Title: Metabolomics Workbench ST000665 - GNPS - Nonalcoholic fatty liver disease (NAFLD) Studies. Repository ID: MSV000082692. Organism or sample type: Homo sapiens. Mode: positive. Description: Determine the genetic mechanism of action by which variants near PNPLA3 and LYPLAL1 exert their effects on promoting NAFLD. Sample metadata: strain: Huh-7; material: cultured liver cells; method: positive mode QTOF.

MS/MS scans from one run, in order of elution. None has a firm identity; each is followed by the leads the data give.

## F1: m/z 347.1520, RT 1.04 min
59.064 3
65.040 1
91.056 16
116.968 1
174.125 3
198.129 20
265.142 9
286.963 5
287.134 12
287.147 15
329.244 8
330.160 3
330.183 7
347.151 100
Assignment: Mass differences fit C2H4O2 to 287.134. By mass alone: 91.056 C7H7+. No formula scored well. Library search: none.

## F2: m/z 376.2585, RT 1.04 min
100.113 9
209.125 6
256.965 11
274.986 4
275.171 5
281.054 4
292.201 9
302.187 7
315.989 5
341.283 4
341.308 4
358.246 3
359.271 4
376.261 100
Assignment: Best ion formula, uncertain: C21H34N3O3+.

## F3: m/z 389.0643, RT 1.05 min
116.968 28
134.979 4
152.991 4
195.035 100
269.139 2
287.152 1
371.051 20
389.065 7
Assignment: Possibly a dimer of the ion at 195.035. No formula scored well. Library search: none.

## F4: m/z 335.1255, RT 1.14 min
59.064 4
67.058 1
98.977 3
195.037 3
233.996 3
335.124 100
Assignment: Ion formula C19H20NaO4+; adduct and structure open. This ion alone may not settle the call.

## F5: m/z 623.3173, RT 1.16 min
133.083 7
271.239 5
277.214 5
278.234 6
363.288 100 C23H39O3+
397.013 7
481.161 6
494.299 13
563.093 7
563.152 10
587.324 10
605.327 8
606.415 37
606.438 5
Assignment: A weak lead: LPI 20:3, C29H51O12P, [M+H]+.

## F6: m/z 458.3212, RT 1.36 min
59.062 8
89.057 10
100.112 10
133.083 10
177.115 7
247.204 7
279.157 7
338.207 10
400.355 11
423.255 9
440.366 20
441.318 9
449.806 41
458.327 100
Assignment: By mass alone: 100.112 C6H14N+, 59.062 C2H7N2+. No formula scored well. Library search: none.

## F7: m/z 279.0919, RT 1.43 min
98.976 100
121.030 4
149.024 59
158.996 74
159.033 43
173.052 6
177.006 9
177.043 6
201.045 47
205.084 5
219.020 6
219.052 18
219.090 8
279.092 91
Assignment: Ion formula C18H16OP+; adduct and structure open. Some main peaks are unassigned, so the spectrum may be mixed.

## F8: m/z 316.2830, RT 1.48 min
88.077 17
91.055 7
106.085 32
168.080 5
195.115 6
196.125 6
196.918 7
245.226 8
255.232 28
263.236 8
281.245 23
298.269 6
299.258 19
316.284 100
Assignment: Ion formula C18H38NO3+; adduct and structure open. This scan alone may not settle the call.
